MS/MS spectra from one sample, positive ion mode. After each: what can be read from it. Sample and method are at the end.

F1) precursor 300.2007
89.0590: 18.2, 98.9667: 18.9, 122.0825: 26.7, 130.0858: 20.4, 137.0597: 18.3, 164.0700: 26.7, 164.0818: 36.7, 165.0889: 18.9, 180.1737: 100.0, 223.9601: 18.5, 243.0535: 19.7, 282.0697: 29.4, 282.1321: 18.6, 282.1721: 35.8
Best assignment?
Tentative composition C12H30NO7+. This scan alone may not settle the call. Retention 2.5 min.

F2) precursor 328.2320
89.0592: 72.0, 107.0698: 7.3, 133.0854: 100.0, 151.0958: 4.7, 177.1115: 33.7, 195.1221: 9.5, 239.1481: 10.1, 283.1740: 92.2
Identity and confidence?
[M+NH4]+ of C14H30O7; best candidate, uncertain: CCOCCOCCOCCOCCOCCOCCO. Likely class: Organooxygen compounds. Retention 2.6 min.
Annotated peaks: 283.1740 = C12H27O7+ (loss of C2H7N); 239.1481 = C10H23O6+ (loss of C4H11NO); 195.1221 = C8H19O5+ (loss of C6H15NO2); 177.1115 = C8H17O4+ (loss of C6H17NO3); 151.0958 = C6H15O4+ (loss of C8H19NO3); 133.0854 = C6H13O3+ (loss of C8H21NO4); 107.0698 = C4H11O3+; 89.0592 = C4H9O2+
Chance of each structure for C14H30O7 [M+NH4]+: CCOCCOCCOCCOCCOCCOCCO (0.63); other (0.37)

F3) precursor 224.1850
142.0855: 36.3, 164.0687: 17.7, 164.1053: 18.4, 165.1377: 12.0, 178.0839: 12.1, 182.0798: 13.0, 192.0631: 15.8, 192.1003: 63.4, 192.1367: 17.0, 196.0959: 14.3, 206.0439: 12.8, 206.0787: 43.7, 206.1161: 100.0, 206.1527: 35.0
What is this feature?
Low-mass fragments fit 165.1377 C10H17N2+. No formula scored well. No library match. Retention 2.7 min.

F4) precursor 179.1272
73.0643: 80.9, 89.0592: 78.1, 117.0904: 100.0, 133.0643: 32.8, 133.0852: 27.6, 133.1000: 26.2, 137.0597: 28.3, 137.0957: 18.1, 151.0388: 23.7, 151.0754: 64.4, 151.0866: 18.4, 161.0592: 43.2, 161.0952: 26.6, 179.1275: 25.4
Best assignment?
[M+H]+ of C8H18O4; best candidate, uncertain: 2-[2-(2-Ethoxyethoxy)ethoxy]ethanol, CCOCCOCCOCCO. Retention 2.7 min.

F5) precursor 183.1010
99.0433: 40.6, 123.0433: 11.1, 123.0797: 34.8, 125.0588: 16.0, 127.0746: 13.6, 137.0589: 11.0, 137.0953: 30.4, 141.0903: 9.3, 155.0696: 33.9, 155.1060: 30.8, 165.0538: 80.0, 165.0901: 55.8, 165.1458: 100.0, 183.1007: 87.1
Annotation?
C10H15O3+; most likely C10H14O3 as [M+H]+. No structure assigned. Retention 2.8 min.
Annotated peaks: 183.1007 = C10H15O3+ precursor; 165.0901 = C10H13O2+ (loss of H2O); 155.1060 = C9H15O2+ (loss of CO); 155.0696 = C8H11O3+ (loss of C2H4); 141.0903 = C8H13O2+ (loss of C2H2O); 137.0953 = C9H13O+ (loss of CH2O2); 137.0589 = C8H9O2+ (loss of C2H6O); 127.0746 = C7H11O2+ (loss of C3H4O); 125.0588 = C7H9O2+ (loss of C3H6O); 123.0797 = C8H11O+ (loss of C2H4O2); 123.0433 = C7H7O2+ (loss of C3H8O); 99.0433 = C5H7O2+ (loss of C5H8O)

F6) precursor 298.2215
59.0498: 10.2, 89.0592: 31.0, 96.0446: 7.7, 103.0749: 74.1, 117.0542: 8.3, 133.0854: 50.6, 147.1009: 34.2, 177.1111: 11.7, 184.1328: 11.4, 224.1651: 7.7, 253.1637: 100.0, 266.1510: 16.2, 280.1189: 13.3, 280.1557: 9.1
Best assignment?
C13H32NO6+; most likely C13H28O6 as [M+NH4]+. No structure assigned. Likely class: Organooxygen compounds. Retention 3.0 min.
Annotated peaks: 253.1637 = C11H25O6+ (loss of C2H7N); 184.1328 = C10H18NO2+ (loss of C3H14O4); 147.1009 = C7H15O3+ (loss of C6H17NO3); 133.0854 = C6H13O3+ (loss of C7H19NO3); 117.0542 = C5H9O3+ (loss of C8H23NO3); 103.0749 = C5H11O2+ (loss of C8H21NO4); 89.0592 = C4H9O2+; 59.0498 = C3H7O+

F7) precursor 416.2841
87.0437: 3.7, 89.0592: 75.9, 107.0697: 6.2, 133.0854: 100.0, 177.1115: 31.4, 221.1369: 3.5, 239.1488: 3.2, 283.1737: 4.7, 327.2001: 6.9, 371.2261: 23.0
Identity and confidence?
C18H42NO9+; most likely C18H38O9 as [M+NH4]+. No structure assigned. Likely class: Organooxygen compounds. Retention 3.2 min.
Annotated peaks: 371.2261 = C16H35O9+ (loss of C2H7N); 327.2001 = C14H31O8+ (loss of C4H11NO); 283.1737 = C12H27O7+ (loss of C6H15NO2); 177.1115 = C8H17O4+; 133.0854 = C6H13O3+; 107.0697 = C4H11O3+; 89.0592 = C4H9O2+
Chance of each structure for C18H38O9 [M+NH4]+: 3,6,9,12,15,18,21,24-octaoxahexacosan-1-ol, CCOCCOCCOCCOCCOCCOCCOCCOCCO (0.41); other (0.59)

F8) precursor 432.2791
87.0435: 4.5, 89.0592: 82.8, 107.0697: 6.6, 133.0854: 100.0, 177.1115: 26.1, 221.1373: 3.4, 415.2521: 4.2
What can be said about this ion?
Likely Nonaethylene glycol, OCCOCCOCCOCCOCCOCCOCCOCCOCCO (C18H38O10, [M+NH4]+). Likely class: Organooxygen compounds. Retention 3.4 min.
Annotated peaks: 415.2521 = C18H39O10+ (loss of NH3); 177.1115 = C8H17O4+; 133.0854 = C6H13O3+; 107.0697 = C4H11O3+; 89.0592 = C4H9O2+; 87.0435 = C4H7O2+
Chance of each structure for C18H38O10 [M+NH4]+: Nonaethylene glycol, OCCOCCOCCOCCOCCOCCOCCOCCOCCO (0.88); other (0.12)

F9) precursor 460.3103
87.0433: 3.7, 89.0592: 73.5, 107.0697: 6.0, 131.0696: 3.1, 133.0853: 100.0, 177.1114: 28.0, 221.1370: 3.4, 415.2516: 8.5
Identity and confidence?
[M+NH4]+ of C20H42O10; best candidate, uncertain: PEG-10EO, CCOCCOCCOCCOCCOCCOCCOCCOCCOCCO. Likely class: Organooxygen compounds. Retention 3.4 min.
Annotated peaks: 415.2516 = C18H39O10+ (loss of C2H7N); 177.1114 = C8H17O4+; 133.0853 = C6H13O3+; 107.0697 = C4H11O3+; 89.0592 = C4H9O2+
Chance of each structure for C20H42O10 [M+NH4]+: PEG-10EO, CCOCCOCCOCCOCCOCCOCCOCCOCCOCCO (0.54); other (0.46)

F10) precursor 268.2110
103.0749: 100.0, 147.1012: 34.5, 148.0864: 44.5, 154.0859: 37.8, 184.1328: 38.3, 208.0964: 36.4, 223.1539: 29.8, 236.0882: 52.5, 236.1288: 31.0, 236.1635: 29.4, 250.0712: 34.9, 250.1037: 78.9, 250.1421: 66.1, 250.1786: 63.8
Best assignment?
The ion is C12H30NO5+. This scan alone may not settle the call. Retention 3.4 min.

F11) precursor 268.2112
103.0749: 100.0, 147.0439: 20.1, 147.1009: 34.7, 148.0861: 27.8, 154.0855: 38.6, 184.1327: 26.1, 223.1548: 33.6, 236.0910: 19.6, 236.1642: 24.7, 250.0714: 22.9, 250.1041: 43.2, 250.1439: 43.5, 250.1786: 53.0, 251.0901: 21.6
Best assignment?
No formula scored well. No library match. Retention 3.4 min.

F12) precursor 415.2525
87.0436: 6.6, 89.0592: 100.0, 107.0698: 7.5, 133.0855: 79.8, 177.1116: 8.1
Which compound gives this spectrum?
[M+H]+ of C18H38O10; best candidate, uncertain: Nonaethylene glycol, OCCOCCOCCOCCOCCOCCOCCOCCOCCO. Likely class: Organooxygen compounds. Retention 3.5 min.
Annotated peaks: 177.1116 = C8H17O4+; 133.0855 = C6H13O3+; 107.0698 = C4H11O3+; 89.0592 = C4H9O2+; 87.0436 = C4H7O2+
Chance of each structure for C18H38O10 [M+H]+: Nonaethylene glycol, OCCOCCOCCOCCOCCOCCOCCOCCOCCO (0.59); other (0.41)

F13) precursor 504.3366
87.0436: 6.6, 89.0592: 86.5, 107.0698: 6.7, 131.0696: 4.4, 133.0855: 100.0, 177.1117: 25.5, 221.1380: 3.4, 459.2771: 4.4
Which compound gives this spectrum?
[M+NH4]+ of C22H46O11; best candidate, uncertain: CCOCCOCCOCCOCCOCCOCCOCCOCCOCCOCCO. Likely class: Organooxygen compounds. Retention 3.6 min.
Annotated peaks: 459.2771 = C20H43O11+ (loss of C2H7N); 177.1117 = C8H17O4+; 133.0855 = C6H13O3+; 131.0696 = C6H11O3+; 107.0698 = C4H11O3+; 89.0592 = C4H9O2+; 87.0436 = C4H7O2+
Chance of each structure for C22H46O11 [M+NH4]+: CCOCCOCCOCCOCCOCCOCCOCCOCCOCCOCCO (0.64); OCCOCCOCCOCCOCCCCOCCOCCOCCOCCOCCO (0.03); other (0.33)

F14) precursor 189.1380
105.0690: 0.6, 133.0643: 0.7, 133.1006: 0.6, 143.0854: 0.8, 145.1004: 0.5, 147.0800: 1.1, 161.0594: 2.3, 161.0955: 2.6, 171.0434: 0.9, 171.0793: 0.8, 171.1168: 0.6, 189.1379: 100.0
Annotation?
Low-mass fragments fit 145.1004 C11H13+, 133.1006 C10H13+, 105.0690 C8H9+. No formula scored well. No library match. Retention 3.9 min.

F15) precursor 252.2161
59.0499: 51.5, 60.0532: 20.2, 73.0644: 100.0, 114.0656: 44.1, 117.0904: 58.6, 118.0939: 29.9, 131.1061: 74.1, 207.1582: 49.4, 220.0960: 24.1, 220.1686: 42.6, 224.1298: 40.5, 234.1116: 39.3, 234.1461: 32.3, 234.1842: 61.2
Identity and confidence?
Tentative composition C12H30NO4+. This scan alone may not settle the call. Retention 4.1 min.

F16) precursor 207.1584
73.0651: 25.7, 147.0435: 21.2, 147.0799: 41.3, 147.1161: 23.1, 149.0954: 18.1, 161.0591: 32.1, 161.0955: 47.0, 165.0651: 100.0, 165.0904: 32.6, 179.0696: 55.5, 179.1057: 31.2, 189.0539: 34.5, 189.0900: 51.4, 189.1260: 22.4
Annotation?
The ion is C10H23O4+. This scan alone may not settle the call. Retention 4.1 min.

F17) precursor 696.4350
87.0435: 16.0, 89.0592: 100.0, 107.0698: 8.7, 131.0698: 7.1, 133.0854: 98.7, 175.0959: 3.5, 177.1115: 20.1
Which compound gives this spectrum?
Likely HO-PEG15-OH, OCCOCCOCCOCCOCCOCCOCCOCCOCCOCCOCCOCCOCCOCCOCCO (C30H62O16, [M+NH4]+). Likely class: Organooxygen compounds. Retention 4.4 min.
Annotated peaks: 177.1115 = C8H17O4+; 133.0854 = C6H13O3+; 131.0698 = C6H11O3+; 107.0698 = C4H11O3+; 89.0592 = C4H9O2+; 87.0435 = C4H7O2+
Chance of each structure for C30H62O16 [M+NH4]+: HO-PEG15-OH, OCCOCCOCCOCCOCCOCCOCCOCCOCCOCCOCCOCCOCCOCCOCCO (0.89); other (0.11)

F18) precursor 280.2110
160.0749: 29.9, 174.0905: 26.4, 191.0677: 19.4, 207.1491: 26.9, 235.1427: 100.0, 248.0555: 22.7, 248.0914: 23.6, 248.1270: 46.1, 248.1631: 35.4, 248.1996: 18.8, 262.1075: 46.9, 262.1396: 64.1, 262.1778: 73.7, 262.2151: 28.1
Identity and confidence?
Tentative composition C13H30NO5+. The call may need more than this one scan. Retention 4.6 min.

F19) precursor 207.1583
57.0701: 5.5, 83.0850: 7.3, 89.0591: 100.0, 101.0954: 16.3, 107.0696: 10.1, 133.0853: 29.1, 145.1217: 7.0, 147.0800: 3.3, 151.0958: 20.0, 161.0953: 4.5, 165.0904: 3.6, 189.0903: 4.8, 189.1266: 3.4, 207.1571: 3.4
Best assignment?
[M+H]+ of C10H22O4; best candidate, uncertain: Triethylene glycol monobutyl ether, CCCCOCCOCCOCCO. Likely class: Organooxygen compounds. Retention 4.8 min.
Annotated peaks: 207.1571 = C10H23O4+ precursor; 151.0958 = C6H15O4+ (loss of C4H8); 145.1217 = C8H17O2+ (loss of C2H6O2); 133.0853 = C6H13O3+ (loss of C4H10O); 107.0696 = C4H11O3+ (loss of C6H12O); 101.0954 = C6H13O+ (loss of C4H10O3); 89.0591 = C4H9O2+ (loss of C6H14O2); 83.0850 = C6H11+ (loss of C4H12O4); 57.0701 = C4H9+ (loss of C6H14O4)
Chance of each structure for C10H22O4 [M+H]+: Triethylene glycol monobutyl ether, CCCCOCCOCCOCCO (0.64); other (0.36)

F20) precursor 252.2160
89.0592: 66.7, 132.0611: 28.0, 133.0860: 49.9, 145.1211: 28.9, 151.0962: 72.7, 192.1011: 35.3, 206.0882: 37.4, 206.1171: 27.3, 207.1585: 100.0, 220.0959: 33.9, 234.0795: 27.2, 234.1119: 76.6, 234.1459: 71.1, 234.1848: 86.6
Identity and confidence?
C12H30NO4+; most likely C12H26O4 as [M+NH4]+. No structure assigned. Retention 4.8 min.

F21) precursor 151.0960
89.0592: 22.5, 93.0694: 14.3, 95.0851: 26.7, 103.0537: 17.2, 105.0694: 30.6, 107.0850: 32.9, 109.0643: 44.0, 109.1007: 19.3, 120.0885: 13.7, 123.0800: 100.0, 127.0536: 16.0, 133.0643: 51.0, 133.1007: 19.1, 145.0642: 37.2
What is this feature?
The ion is C6H15O4+. Possibly formed in the source. Retention 4.8 min.

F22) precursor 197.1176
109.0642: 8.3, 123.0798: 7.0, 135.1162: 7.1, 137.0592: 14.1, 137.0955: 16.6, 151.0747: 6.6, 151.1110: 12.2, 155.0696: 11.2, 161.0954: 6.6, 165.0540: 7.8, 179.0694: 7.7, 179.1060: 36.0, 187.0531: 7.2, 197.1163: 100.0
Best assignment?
Precursor loses H2O to 179.1060, C3H6 to 155.0696, CH2O2 to 151.1110, C2H4O2 to 137.0955. Low-mass fragments fit 155.0696 C8H11O3+, 151.1110 C10H15O+, 151.0747 C9H11O2+, 137.0955 C9H13O+, 137.0592 C8H9O2+, 135.1162 C10H15+, 123.0798 C8H11O+, 109.0642 C7H9O+. No formula scored well. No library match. Retention 4.9 min.

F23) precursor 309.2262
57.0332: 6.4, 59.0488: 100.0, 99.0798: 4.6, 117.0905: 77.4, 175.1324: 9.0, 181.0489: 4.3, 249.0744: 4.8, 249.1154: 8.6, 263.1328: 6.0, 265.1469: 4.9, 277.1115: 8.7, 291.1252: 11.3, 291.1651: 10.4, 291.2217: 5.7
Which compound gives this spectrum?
Likely PPG (5), CC(O)COC(C)COC(C)COC(C)COC(C)CO or a close isomer (C15H32O6, [M+H]+). Likely class: Organooxygen compounds. This scan alone may not settle the call. Retention 4.9 min.
Annotated peaks: 175.1324 = C9H19O3+ (loss of C6H14O3); 117.0905 = C6H13O2+ (loss of C9H20O4); 99.0798 = C6H11O+; 59.0488 = C3H7O+; 57.0332 = C3H5O+
Chance of each structure for C15H32O6 [M+H]+: PPG (5), CC(O)COC(C)COC(C)COC(C)COC(C)CO (0.39); other (0.61)

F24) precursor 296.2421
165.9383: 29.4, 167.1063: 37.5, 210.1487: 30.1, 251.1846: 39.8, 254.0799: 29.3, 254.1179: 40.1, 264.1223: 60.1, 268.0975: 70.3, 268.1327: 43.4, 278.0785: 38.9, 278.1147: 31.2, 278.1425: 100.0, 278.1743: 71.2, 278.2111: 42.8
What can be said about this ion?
The ion is C14H34NO5+. This scan alone may not settle the call. Retention 5.1 min.

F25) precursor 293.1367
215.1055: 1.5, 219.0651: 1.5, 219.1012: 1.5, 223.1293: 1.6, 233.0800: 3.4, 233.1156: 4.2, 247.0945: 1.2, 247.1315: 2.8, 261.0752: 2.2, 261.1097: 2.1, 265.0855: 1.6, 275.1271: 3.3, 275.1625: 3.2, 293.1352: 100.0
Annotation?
Tentative composition C16H21O5+. This scan alone may not settle the call. Retention 5.5 min.
Annotated peaks: 293.1352 = C16H21O5+ precursor; 275.1271 = C16H19O4+ (loss of H2O); 247.1315 = C15H19O3+ (loss of CH2O2); 247.0945 = C14H15O4+ (loss of C2H6O); 233.1156 = C14H17O3+ (loss of C2H4O2); 233.0800 = C13H13O4+ (loss of C3H8O); 219.1012 = C13H15O3+ (loss of C3H6O2); 219.0651 = C12H11O4+ (loss of C4H10O); 215.1055 = C14H15O2+ (loss of C2H6O3)

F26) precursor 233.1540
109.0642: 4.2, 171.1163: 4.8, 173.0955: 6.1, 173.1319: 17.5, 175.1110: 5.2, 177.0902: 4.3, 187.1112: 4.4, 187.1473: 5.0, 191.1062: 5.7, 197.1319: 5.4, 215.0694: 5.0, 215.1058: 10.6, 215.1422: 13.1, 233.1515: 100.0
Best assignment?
Precursor loses H2O to 215.1422, 2 H2O to 197.1319, C3H6 to 191.1062, C2H4O2 to 173.1319. Low-mass fragments fit 173.1319 C13H17+, 171.1163 C13H15+, 109.0642 C7H9O+. No formula scored well. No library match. Retention 6.0 min.

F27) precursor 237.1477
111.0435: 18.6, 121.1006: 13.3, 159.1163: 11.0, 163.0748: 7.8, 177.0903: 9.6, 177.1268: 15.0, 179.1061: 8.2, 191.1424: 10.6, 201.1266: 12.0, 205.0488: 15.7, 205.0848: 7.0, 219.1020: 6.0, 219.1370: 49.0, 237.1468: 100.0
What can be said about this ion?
C14H21O3+; most likely C14H20O3 as [M+H]+. No structure assigned. Retention 6.1 min.
Annotated peaks: 237.1468 = C14H21O3+ precursor; 219.1370 = C14H19O2+ (loss of H2O); 201.1266 = C14H17O+ (loss of 2 H2O); 191.1424 = C13H19O+ (loss of CH2O2); 179.1061 = C11H15O2+ (loss of C3H6O); 177.1268 = C12H17O+ (loss of C2H4O2); 177.0903 = C11H13O2+ (loss of C3H8O); 163.0748 = C10H11O2+ (loss of C4H10O); 159.1163 = C12H15+ (loss of C2H6O3); 121.1006 = C9H13+ (loss of C5H8O3); 111.0435 = C6H7O2+ (loss of C8H14O)

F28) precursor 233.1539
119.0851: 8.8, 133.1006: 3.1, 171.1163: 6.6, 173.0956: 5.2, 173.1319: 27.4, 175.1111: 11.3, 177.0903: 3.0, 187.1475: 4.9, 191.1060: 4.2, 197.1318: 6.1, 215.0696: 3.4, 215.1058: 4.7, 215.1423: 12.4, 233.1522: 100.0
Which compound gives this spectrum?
Precursor loses H2O to 215.1423, 2 H2O to 197.1318, CH2O2 to 187.1475, C2H4O2 to 173.1319. Low-mass fragments fit 173.1319 C13H17+, 171.1163 C13H15+, 133.1006 C10H13+, 119.0851 C9H11+. No formula scored well. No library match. Retention 6.2 min.

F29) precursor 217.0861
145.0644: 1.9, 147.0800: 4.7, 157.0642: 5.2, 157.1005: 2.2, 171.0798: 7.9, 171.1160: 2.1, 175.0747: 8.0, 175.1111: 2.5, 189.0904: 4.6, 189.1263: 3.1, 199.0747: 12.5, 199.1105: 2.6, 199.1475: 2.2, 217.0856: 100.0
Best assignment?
C13H13O3+; most likely C13H12O3 as [M+H]+. No structure assigned. Retention 6.3 min.
Annotated peaks: 217.0856 = C13H13O3+ precursor; 199.0747 = C13H11O2+ (loss of H2O); 189.0904 = C12H13O2+ (loss of CO); 175.0747 = C11H11O2+ (loss of C2H2O); 171.0798 = C12H11O+ (loss of CH2O2); 157.0642 = C11H9O+ (loss of C2H4O2); 147.0800 = C10H11O+ (loss of C3H2O2); 145.0644 = C10H9O+ (loss of C3H4O2)

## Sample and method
Source given for the study: environmental samples
Instrument: LTQ Orbitrap Elite
Run details: material: sea spray aerosol on filter
Data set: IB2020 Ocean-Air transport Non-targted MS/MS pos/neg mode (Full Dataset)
